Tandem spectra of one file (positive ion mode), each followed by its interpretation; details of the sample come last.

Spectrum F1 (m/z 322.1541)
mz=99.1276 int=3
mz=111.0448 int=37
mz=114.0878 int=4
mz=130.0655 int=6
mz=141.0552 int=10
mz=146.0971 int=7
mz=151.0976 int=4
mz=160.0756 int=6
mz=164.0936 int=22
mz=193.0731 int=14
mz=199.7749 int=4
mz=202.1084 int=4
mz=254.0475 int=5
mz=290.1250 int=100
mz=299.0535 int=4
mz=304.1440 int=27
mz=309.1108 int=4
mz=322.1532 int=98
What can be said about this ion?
Losses from the precursor: H2O to 304.1440. Low-mass fragments fit 146.0971 C10H12N+, 141.0552 C7H9O3+, 130.0655 C9H8N+, 111.0448 C6H7O2+. It comes off at 131 s.

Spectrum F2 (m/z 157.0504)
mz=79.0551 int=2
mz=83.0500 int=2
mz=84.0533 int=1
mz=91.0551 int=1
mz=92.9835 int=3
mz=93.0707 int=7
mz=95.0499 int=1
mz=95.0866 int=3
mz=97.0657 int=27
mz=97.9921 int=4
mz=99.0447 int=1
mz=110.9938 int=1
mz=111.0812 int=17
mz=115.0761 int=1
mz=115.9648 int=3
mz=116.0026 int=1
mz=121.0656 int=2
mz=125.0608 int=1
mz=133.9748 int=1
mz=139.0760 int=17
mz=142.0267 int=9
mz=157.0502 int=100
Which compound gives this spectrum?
Low-mass fragments fit 97.0657 C6H9O+, 83.0500 C5H7O+, 79.0551 C6H7+. It comes off at 132 s.

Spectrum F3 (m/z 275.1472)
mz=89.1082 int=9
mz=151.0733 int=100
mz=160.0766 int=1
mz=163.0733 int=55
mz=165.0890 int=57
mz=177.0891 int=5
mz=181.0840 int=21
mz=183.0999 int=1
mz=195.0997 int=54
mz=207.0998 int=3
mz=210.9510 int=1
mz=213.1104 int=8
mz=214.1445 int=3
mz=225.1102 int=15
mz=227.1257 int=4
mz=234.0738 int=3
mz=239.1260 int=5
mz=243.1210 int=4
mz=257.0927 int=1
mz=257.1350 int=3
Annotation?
Ion formula probably C9H19N6O4+. It comes off at 133 s.
Peak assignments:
243.1210 C8H15N6O3+
239.1260 C9H15N6O2+
225.1102 C8H13N6O2+
213.1104 C7H13N6O2+
195.0997 C7H11N6O+
181.0840 C6H9N6O+
177.0891 C7H9N6+
165.0890 C6H9N6+
163.0733 C6H7N6+
89.1082 C4H13N2+
Possible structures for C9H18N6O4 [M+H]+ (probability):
COCN(CO)c1nc(N)nc(N(CO)COC)n1 (in silico) 9%
COCN(COC)c1nc(N)nc(N(CO)CO)n1 7%
COCNc1nc(NCOC)nc(N(CO)CO)n1 4%
not listed 80%

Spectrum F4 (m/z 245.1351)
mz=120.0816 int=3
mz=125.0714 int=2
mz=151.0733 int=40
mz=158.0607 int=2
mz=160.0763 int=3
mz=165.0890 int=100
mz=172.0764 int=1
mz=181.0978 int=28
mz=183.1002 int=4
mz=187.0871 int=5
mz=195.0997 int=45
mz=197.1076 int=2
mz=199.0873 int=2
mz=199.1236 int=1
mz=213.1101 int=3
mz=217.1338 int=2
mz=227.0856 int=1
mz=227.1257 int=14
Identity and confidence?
Ion formula probably C8H17N6O3+. It comes off at 133 s.
Peak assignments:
227.1257 C8H15N6O2+
195.0997 C7H11N6O+
165.0890 C6H9N6+
Possible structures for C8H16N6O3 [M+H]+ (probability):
COCN(COC)c1nc(N)nc(NCO)n1 26%
COCNc1nc(NCO)nc(NCOC)n1 24%
not listed 50%

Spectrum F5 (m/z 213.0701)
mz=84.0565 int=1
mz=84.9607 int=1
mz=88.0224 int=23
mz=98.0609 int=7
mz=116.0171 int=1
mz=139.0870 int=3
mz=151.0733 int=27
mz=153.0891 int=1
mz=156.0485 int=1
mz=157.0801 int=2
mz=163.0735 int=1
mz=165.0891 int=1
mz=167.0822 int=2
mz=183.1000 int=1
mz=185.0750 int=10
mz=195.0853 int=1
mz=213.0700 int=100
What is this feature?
Ion formula C9H13N2O2S+; adduct and structure open. It comes off at 134 s.
Peak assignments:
213.0700 C9H13N2O2S+ (precursor)
185.0750 C8H13N2OS+
167.0822 C8H11N2O2+
157.0801 C7H13N2S+
139.0870 C7H11N2O+
98.0609 C5H8NO+
88.0224 C3H6NS+

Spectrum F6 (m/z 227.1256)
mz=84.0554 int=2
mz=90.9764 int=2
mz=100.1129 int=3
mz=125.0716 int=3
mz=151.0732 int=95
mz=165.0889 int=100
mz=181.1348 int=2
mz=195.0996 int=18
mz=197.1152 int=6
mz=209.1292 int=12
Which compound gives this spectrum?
Ion formula probably C8H15N6O2+. Another ion of the same compound would help confirm this. It comes off at 136 s.
Peak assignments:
197.1152 C7H13N6O+
195.0996 C7H11N6O+
165.0889 C6H9N6+

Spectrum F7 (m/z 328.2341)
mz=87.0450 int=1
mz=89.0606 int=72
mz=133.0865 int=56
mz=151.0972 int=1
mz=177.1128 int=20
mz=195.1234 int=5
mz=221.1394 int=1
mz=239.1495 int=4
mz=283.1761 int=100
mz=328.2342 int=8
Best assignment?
[M+NH4]+ of C14H30O7; best candidate, uncertain: CCOCCOCCOCCOCCOCCOCCO. It comes off at 137 s.
Peak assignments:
328.2342 C14H34NO7+ (precursor)
283.1761 C12H27O7+
239.1495 C10H23O6+
195.1234 C8H19O5+
177.1128 C8H17O4+
133.0865 C6H13O3+
89.0606 C4H9O2+
Possible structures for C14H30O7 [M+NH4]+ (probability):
CCOCCOCCOCCOCCOCCOCCO 63%
not listed 37%

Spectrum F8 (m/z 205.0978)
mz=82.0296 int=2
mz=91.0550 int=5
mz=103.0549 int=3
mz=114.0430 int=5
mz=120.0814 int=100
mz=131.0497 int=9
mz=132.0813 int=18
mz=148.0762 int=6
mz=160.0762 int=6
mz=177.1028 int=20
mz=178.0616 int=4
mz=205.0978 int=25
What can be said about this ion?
[M+H]+ of C11H12N2O2; a weak lead is O=C1CNC(=O)C(Cc2ccccc2)N1 or something close to it. It comes off at 137 s.
Peak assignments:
205.0978 C11H13N2O2+ (precursor)
177.1028 C10H13N2O+
160.0762 C10H10NO+
148.0762 C9H10NO+
132.0813 C9H10N+
131.0497 C9H7O+
120.0814 C8H10N+
91.0550 C7H7+
Possible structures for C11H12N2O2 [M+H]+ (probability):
O=C1CNC(=O)C(Cc2ccccc2)N1 58%
not listed 42%

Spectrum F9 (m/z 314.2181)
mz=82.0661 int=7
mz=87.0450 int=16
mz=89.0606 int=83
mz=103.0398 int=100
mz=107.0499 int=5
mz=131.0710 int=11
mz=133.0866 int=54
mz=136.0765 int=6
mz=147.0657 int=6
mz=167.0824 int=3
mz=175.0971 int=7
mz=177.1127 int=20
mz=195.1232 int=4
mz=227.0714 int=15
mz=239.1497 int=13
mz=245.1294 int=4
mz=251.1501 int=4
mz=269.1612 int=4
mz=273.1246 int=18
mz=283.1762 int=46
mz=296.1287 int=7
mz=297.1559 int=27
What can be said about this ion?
C13H32NO7+; most likely C13H28O7 as [M+NH4]+. No structure assigned. It comes off at 138 s.
Peak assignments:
283.1762 C12H27O7+
269.1612 C11H25O7+
239.1497 C10H23O6+
147.0657 C6H11O4+
133.0866 C6H13O3+
131.0710 C6H11O3+
107.0499 C7H7O+
103.0398 C4H7O3+
89.0606 C4H9O2+
87.0450 C4H7O2+
Possible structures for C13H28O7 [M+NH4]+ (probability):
hexaethylene glycol monomethyl ether, COCCOCCOCCOCCOCCOCCO 46%
not listed 54%

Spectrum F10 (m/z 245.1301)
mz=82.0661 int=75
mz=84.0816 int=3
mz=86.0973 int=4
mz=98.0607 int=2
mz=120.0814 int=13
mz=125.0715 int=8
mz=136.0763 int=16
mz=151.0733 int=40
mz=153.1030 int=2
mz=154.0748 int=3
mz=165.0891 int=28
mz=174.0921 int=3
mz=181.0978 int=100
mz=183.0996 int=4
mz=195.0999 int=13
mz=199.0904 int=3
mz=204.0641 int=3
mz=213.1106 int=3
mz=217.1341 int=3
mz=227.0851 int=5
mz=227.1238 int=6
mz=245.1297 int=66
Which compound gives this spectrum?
Ion formula probably C14H17N2O2+. It comes off at 138 s.
Peak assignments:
245.1297 C14H17N2O2+ (precursor)
181.0978 C9H13N2O2+
136.0763 C8H10NO+
125.0715 C6H9N2O+
120.0814 C8H10N+
82.0661 C5H8N+

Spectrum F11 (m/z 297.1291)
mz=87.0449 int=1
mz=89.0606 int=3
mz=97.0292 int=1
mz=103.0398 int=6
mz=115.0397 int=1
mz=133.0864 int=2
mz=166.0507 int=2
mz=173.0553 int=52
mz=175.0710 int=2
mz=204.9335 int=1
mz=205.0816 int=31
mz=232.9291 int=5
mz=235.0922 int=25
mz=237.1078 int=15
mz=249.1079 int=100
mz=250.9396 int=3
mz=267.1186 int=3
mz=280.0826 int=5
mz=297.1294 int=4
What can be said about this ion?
C9H18N6NaO4+; most likely C9H18N6O4 as [M+Na]+. No structure assigned. It comes off at 138 s.
Peak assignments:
297.1294 C9H18N6NaO4+ (precursor)
249.1079 C8H14N6NaO2+
237.1078 C7H14N6NaO2+
235.0922 C7H12N6NaO2+
205.0816 C6H10N6NaO+
103.0398 C4H7O3+
Possible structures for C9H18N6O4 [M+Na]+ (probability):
COCN(CO)c1nc(N)nc(N(CO)COC)n1 (in silico) 12%
COCN(COC)c1nc(N)nc(N(CO)CO)n1 7%
COCNc1nc(NCOC)nc(N(CO)CO)n1 6%
not listed 75%

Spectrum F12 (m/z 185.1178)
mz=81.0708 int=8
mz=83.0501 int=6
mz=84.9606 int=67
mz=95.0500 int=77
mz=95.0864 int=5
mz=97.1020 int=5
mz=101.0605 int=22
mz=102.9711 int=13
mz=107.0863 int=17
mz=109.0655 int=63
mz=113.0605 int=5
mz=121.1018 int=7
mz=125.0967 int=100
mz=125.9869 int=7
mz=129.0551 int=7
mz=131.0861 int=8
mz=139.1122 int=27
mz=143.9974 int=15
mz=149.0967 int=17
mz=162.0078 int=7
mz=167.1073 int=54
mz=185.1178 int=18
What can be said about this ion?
C10H17O3+; most likely C10H16O3 as [M+H]+. No structure assigned. It comes off at 138 s.
Peak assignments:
185.1178 C10H17O3+ (precursor)
167.1073 C10H15O2+
149.0967 C10H13O+
139.1122 C9H15O+
131.0861 C10H11+
129.0551 C6H9O3+
125.0967 C8H13O+
121.1018 C9H13+
113.0605 C6H9O2+
109.0655 C7H9O+
107.0863 C8H11+
101.0605 C5H9O2+
97.1020 C7H13+
95.0864 C7H11+
95.0500 C6H7O+
83.0501 C5H7O+
81.0708 C6H9+

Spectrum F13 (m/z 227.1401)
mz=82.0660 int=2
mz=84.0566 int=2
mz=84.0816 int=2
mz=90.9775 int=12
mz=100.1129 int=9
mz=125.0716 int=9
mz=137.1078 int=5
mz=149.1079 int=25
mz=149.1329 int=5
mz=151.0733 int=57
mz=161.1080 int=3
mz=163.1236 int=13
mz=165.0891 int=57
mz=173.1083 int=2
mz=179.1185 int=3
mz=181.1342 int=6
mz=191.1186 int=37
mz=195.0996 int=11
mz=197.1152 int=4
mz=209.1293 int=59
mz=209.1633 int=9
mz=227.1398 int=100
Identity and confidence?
C11H19N2O3+; most likely C11H18N2O3 as [M+H]+. No structure assigned. It comes off at 139 s.
Peak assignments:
227.1398 C11H19N2O3+ (precursor)
209.1293 C11H17N2O2+
191.1186 C11H15N2O+
181.1342 C10H17N2O+
179.1185 C10H15N2O+
163.1236 C10H15N2+
161.1080 C10H13N2+
149.1079 C9H13N2+
137.1078 C8H13N2+
125.0716 C6H9N2O+
100.1129 C6H14N+

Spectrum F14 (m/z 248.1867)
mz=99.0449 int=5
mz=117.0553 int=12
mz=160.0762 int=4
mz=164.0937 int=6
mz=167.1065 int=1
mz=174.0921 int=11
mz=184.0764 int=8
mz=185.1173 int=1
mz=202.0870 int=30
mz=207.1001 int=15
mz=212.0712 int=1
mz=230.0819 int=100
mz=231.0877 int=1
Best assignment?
Low-mass fragments fit 164.0937 C7H10N5+, 117.0553 C5H9O3+. It comes off at 139 s.

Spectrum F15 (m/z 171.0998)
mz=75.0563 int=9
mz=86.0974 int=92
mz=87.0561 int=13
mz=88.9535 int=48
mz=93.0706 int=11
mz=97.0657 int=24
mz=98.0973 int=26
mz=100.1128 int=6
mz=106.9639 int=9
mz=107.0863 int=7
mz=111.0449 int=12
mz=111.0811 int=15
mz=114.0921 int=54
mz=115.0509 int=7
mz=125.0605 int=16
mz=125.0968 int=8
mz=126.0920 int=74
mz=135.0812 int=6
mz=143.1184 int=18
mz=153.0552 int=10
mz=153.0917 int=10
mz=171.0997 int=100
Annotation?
Low-mass fragments fit 126.0920 C7H12NO+, 125.0605 C7H9O2+, 115.0509 C4H7N2O2+, 114.0921 C6H12NO+, 111.0449 C6H7O2+, 98.0973 C6H12N+, 97.0657 C6H9O+. It comes off at 139 s.

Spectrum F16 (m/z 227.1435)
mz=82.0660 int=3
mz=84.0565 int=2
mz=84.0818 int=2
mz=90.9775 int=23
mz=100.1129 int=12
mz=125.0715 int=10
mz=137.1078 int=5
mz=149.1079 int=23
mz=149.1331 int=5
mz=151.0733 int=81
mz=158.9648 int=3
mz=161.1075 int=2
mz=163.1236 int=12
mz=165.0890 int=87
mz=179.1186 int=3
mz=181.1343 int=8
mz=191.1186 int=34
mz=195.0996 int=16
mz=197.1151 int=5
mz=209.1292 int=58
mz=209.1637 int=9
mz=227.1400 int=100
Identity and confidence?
Low-mass fragments fit 149.1331 C11H17+. It comes off at 139 s.

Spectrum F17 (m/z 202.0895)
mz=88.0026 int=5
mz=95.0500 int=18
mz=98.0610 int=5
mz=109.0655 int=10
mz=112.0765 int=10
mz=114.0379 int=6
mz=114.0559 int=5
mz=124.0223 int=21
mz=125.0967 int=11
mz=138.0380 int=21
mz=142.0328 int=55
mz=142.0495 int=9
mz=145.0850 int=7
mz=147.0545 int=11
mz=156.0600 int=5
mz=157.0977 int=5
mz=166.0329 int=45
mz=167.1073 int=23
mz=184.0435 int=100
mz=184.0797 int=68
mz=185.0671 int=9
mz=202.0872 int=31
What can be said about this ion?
Losses from the precursor: H2O to 184.0797. Low-mass fragments fit 125.0967 C8H13O+, 114.0559 C5H8NO2+, 112.0765 C6H10NO+, 109.0655 C7H9O+, 98.0610 C5H8NO+, 95.0500 C6H7O+. It comes off at 140 s.

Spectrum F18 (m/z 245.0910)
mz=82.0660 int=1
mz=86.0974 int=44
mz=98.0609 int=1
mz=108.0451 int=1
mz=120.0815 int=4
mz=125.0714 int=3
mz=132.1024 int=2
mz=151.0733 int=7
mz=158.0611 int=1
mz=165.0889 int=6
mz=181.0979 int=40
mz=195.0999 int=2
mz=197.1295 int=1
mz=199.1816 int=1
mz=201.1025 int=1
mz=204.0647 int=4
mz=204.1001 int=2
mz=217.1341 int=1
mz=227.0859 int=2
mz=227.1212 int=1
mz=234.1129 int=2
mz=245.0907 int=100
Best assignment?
Low-mass fragments fit 125.0714 C6H9N2O+, 120.0815 C8H10N+, 86.0974 C5H12N+. Commonly read as 86.0974 (leucine or isoleucine immonium), though other structures fit. It comes off at 140 s.

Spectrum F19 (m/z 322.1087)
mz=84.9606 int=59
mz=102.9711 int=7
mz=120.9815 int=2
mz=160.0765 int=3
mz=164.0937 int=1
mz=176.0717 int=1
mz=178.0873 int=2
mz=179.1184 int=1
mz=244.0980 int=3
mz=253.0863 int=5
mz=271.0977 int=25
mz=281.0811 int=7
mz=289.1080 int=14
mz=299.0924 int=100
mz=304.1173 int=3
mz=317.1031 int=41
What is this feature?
Reads as calcium adduct ion (CaC13H20N3O4+). It comes off at 142 s.

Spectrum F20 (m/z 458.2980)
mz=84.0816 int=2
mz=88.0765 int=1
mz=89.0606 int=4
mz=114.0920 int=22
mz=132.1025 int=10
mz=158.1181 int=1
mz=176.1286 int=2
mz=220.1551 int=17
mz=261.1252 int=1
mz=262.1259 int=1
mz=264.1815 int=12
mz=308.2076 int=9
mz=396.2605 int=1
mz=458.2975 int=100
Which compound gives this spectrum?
Ion formula probably C20H44NO10+. It comes off at 142 s.
Peak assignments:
458.2975 C20H44NO10+ (precursor)
308.2076 C14H30NO6+
264.1815 C12H26NO5+
220.1551 C10H22NO4+
176.1286 C8H18NO3+
132.1025 C6H14NO2+
114.0920 C6H12NO+
89.0606 C4H9O2+
88.0765 C4H10NO+
84.0816 C5H10N+

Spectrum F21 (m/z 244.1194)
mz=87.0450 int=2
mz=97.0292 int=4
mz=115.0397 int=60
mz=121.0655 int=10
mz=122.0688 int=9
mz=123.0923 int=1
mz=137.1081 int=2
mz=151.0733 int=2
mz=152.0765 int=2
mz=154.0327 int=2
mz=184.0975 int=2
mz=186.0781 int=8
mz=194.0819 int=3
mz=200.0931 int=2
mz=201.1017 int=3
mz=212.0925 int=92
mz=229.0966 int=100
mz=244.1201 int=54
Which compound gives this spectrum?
Formula candidates: C11H18NO5+ 0.61. If right, neutral C11H17NO5, [M+H]+. If C11H18NO5+: main product ions: 212.0925 C10H14NO4+, 121.0655 C8H9O+, 115.0397 C5H7O3+. Losses from the precursor: CH4O to 212.0925. It comes off at 143 s.

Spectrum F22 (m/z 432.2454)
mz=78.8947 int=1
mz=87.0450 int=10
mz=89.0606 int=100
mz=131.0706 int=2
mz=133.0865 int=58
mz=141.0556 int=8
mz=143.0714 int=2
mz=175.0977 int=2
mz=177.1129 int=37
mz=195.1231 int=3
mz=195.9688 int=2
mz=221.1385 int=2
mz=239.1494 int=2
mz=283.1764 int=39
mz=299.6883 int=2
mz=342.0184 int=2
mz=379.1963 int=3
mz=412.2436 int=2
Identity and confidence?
Ion formula probably C17H38NO11+. It comes off at 143 s.
Peak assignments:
283.1764 C12H27O7+
177.1129 C8H17O4+
141.0556 C7H9O3+
133.0865 C6H13O3+
89.0606 C4H9O2+
87.0450 C4H7O2+
Possible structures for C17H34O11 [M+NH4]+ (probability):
OCCOCCOCCOCCOCCOCCOC1OCC(O)C(O)C1O (in silico) 9%
O=C(O)OCCOCCOCCOCCOCCOCCOCCOCCO 8%
OCCOCCOCCOCCOCCOCCOC1OC(CO)C(O)C1O (in silico) 4%
not listed 79%

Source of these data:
Listed for the study as a whole: Epicoccum, Bacillus
Acquired on: Q Exactive
Preparation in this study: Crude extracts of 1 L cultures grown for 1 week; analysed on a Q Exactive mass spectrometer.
Study design: Crude extracts of fungal and bacterial strains isolated from citrus trees under high citrus greening (HLB) pressure were profiled by LC-MS. All strains inhibited Liberibacter crescens in vitro. The design has no replicated comparison groups.
Material: crude extract of culture
Setting: light
Time: 1 week
Dataset: Florida Citrus Strains crude extracts - 02212020
